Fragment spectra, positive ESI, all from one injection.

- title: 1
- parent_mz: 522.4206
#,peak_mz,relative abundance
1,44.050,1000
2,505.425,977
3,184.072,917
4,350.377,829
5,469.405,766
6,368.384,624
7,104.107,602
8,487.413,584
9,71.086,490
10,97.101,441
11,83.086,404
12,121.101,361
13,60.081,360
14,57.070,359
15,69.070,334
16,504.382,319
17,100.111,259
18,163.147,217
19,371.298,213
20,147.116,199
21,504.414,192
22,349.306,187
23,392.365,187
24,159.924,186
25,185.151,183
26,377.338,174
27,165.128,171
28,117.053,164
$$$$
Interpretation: Small ions: 163.147 C12H19+, 121.101 C9H13+, 104.107 C5H14NO+, 100.111 C6H14N+, 97.101 C7H13+, 71.086 C5H11+, 69.070 C5H9+, 60.081 C3H10N+, 57.070 C4H9+. Possible markers: 104.107 (choline).

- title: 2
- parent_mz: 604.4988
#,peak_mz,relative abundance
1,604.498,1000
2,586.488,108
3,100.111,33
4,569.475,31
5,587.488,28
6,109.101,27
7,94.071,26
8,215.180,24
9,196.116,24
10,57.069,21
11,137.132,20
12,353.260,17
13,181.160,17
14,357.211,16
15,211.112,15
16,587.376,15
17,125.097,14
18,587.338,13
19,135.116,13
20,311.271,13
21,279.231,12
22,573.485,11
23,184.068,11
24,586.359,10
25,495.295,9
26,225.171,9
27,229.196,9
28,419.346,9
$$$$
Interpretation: Losses from the precursor: H2O to 586.488. Small ions: 137.132 C10H17+, 135.116 C10H15+, 109.101 C8H13+, 100.111 C6H14N+, 57.069 C4H9+.

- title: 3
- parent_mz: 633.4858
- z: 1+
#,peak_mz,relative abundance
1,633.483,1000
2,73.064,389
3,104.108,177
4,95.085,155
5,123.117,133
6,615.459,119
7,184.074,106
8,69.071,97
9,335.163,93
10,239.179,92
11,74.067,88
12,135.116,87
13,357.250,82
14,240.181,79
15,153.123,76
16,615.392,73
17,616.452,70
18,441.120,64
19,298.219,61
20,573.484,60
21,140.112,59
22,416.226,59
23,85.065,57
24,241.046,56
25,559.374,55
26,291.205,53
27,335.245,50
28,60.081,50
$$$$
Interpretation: Ion formula probably C42H65O4+.

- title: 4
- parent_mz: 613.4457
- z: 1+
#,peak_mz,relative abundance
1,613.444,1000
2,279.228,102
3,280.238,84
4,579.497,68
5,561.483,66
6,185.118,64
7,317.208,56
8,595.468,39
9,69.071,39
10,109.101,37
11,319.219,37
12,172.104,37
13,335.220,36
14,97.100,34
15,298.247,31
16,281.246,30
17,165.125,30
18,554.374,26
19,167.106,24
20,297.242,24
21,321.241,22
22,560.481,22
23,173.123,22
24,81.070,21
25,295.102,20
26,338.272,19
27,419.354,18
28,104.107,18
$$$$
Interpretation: Losses from the precursor: C3H9N to 554.374. Small ions: 109.101 C8H13+, 104.107 C5H14NO+, 97.100 C7H13+, 81.070 C6H9+. Possible markers: 104.107 (choline).

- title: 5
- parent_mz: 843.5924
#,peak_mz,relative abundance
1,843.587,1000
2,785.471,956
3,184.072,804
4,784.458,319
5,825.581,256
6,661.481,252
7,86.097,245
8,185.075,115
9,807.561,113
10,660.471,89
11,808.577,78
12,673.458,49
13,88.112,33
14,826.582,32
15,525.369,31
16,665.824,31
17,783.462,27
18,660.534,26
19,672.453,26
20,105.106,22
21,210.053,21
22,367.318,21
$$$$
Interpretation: Losses from the precursor: H2O to 825.581. Small ions: 86.097 C5H12N+.

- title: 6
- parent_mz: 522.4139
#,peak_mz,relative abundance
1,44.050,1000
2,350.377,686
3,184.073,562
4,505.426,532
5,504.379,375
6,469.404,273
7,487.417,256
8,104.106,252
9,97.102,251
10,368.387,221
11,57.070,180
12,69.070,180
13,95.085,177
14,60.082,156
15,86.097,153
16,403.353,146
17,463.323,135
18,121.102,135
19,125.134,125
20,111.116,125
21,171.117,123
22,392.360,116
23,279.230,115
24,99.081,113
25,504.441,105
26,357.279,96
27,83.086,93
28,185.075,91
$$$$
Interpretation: Small ions: 171.117 C13H15+, 121.102 C9H13+, 104.106 C5H14NO+, 99.081 C6H11O+, 97.102 C7H13+, 95.085 C7H11+, 86.097 C5H12N+, 83.086 C6H11+, 69.070 C5H9+, 57.070 C4H9+. Possible markers: 104.106 (choline).

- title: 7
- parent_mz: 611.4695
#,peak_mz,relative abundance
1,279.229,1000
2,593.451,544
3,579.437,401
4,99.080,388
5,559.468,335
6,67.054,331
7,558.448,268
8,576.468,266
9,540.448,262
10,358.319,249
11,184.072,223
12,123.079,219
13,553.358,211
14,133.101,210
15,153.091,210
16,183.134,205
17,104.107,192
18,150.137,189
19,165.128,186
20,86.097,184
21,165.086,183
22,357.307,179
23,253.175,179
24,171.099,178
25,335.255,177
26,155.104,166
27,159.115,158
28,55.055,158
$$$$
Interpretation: Small ions: 165.128 C11H17O+, 133.101 C10H13+, 104.107 C5H14NO+, 67.054 C5H7+, 55.055 C4H7+. Possible markers: 104.107 (choline).

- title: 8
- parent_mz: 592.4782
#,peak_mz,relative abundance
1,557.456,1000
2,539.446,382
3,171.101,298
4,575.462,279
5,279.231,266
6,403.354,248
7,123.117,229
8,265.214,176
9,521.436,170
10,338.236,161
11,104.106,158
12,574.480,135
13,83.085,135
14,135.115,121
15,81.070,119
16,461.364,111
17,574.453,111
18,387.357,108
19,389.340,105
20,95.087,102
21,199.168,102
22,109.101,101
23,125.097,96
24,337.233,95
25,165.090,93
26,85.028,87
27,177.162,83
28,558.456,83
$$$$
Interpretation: Small ions: 125.097 C8H13O+, 123.117 C9H15+, 109.101 C8H13+, 85.028 C4H5O2+, 83.085 C6H11+, 81.070 C6H9+.

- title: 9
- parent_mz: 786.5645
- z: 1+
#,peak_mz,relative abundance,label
1,184.072,1000,C5H15NO4P+
2,768.552,629,C43H79NO8P+ (loss of H2O)
3,769.557,115,
4,132.025,26,
5,125.000,22,
6,60.081,22,
$$$$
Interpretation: Ion formula probably C43H81NO9P+.

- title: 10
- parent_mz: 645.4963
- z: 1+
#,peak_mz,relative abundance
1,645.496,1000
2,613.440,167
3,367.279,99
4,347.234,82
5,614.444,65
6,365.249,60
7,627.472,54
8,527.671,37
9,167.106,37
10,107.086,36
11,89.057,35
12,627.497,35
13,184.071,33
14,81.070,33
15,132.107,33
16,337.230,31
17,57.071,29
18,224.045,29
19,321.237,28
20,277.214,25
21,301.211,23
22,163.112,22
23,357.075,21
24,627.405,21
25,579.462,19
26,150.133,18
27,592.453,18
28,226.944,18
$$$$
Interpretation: Small ions: 107.086 C8H11+, 81.070 C6H9+, 57.071 C4H9+.

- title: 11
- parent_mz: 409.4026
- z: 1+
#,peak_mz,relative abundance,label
1,57.070,1000,C4H9+
2,83.086,667,C6H11+
3,71.086,512,C5H11+
4,85.102,482,C6H13+
5,97.101,449,C7H13+
6,69.071,428,C5H9+
7,95.086,405,C7H11+
8,139.111,281,C9H15O+
9,97.064,277,C6H9O+
10,121.102,228,
11,81.070,225,C6H9+
12,149.130,200,
13,109.100,194,C8H13+
14,135.116,175,
15,153.125,147,
16,43.055,128,C3H7+
17,251.235,121,
18,107.086,121,C8H11+
19,163.149,115,C12H19+
20,85.064,115,C5H9O+
21,125.095,111,C8H13O+
22,111.117,105,C8H15+
23,119.085,100,C9H11+
24,123.114,93,
25,151.077,88,
26,247.243,85,
27,111.082,82,
28,113.095,77,
$$$$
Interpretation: Likely formula C27H52O2 ([M+H]+, ion C27H53O2+). Estimated probability 0.83.

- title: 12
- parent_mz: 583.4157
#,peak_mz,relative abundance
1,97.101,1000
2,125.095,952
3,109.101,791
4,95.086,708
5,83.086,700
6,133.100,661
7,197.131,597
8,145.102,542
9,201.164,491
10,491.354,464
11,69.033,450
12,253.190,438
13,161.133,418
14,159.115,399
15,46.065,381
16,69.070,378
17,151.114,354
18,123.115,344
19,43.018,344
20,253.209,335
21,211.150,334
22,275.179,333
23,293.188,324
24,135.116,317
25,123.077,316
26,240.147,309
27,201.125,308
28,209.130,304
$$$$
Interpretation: Small ions: 145.102 C11H13+, 135.116 C10H15+, 109.101 C8H13+, 97.101 C7H13+, 95.086 C7H11+, 83.086 C6H11+, 69.070 C5H9+, 46.065 C2H8N+, 43.018 C2H3O+.

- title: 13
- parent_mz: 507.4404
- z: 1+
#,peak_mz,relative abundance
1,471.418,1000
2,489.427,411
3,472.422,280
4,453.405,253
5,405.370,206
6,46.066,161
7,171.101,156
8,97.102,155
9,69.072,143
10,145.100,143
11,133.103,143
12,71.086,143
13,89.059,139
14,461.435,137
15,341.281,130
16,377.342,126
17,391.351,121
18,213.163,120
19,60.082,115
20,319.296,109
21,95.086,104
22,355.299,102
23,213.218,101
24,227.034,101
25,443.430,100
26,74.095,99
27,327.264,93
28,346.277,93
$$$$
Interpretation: Ion formula probably C32H59O4+.

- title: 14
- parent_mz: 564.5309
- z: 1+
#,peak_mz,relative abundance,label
1,262.252,1000,C18H32N+
2,264.269,213,C18H34N+
3,104.108,141,C5H14NO+
4,263.255,76,
5,44.050,56,C2H6N+
6,546.496,53,
7,282.276,43,
8,236.237,41,C16H30N+
9,57.069,40,C4H9+
10,234.222,39,
11,95.086,39,
12,45.034,38,
13,424.386,35,
14,547.527,35,
15,60.080,35,
16,81.070,34,
17,123.117,33,
18,215.177,33,
19,546.530,30,
20,280.259,30,
21,70.065,30,
22,399.319,30,
23,125.059,29,
24,143.084,28,
25,292.192,28,
26,322.249,27,
27,121.098,26,
28,188.152,26,
$$$$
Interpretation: Tentatively the lipid Cer 36:2;O2 (C36H69NO3, [M+H]+). Estimated probability 0.64.

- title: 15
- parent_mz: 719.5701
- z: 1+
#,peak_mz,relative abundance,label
1,184.072,1000,C5H15NO4P+
2,651.385,166,
3,86.095,133,
4,579.481,65,
5,81.070,61,C6H9+
6,465.338,61,
7,701.559,55,C39H78N2O6P+ (loss of H2O)
8,621.414,46,
9,151.110,46,
10,545.348,37,
11,355.137,35,
12,652.388,33,
13,478.323,31,
14,126.128,30,
15,114.067,29,
16,280.236,29,
17,508.368,28,
18,655.447,27,
19,417.266,25,
20,301.193,25,
21,579.171,25,
22,683.312,25,
23,305.094,24,
24,104.105,23,
25,289.996,23,
26,614.472,23,
27,687.438,22,
28,185.072,21,
$$$$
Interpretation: Ion formula probably C39H80N2O7P+.

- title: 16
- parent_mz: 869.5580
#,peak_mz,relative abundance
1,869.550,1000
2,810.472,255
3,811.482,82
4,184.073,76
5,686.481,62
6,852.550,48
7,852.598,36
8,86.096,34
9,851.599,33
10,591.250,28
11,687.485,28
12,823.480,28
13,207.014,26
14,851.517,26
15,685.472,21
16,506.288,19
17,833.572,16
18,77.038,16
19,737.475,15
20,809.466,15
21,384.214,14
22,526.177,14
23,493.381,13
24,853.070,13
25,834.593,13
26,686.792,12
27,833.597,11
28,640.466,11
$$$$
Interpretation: Small ions: 86.096 C5H12N+, 77.038 C6H5+.

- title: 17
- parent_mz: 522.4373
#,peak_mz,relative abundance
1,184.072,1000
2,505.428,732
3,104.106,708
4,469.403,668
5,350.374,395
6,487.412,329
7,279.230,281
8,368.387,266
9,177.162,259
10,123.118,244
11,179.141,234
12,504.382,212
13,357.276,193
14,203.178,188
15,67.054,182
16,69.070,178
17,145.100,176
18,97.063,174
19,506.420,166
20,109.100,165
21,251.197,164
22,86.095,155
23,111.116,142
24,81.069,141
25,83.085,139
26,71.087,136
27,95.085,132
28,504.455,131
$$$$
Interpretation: Small ions: 111.116 C8H15+, 104.106 C5H14NO+, 95.085 C7H11+, 83.085 C6H11+, 81.069 C6H9+, 69.070 C5H9+, 67.054 C5H7+. Possible markers: 104.106 (choline).

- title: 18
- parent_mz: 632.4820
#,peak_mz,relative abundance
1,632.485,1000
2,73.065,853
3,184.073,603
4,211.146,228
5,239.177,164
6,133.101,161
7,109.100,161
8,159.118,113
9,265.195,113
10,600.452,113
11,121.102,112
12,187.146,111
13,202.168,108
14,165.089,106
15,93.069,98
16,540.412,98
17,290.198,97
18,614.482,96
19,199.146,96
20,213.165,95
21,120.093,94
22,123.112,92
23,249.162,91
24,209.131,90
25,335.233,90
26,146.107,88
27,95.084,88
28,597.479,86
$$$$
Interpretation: Small ions: 133.101 C10H13+, 121.102 C9H13+, 93.069 C7H9+, 73.065 C4H9O+.

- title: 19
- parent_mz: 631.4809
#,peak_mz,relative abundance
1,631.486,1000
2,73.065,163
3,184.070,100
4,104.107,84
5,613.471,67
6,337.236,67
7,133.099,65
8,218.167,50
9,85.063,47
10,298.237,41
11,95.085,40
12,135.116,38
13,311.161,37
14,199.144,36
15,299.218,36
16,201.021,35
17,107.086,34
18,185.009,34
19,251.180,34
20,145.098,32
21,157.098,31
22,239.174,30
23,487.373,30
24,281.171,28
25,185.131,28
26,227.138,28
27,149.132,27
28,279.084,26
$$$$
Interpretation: Losses from the precursor: H2O to 613.471. Small ions: 149.132 C11H17+, 135.116 C10H15+, 107.086 C8H11+, 104.107 C5H14NO+, 95.085 C7H11+, 73.065 C4H9O+. Possible markers: 104.107 (choline).

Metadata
Source: Homo sapiens
Mass spectrometer: 6545 Q-TOF LC/MS
Dataset: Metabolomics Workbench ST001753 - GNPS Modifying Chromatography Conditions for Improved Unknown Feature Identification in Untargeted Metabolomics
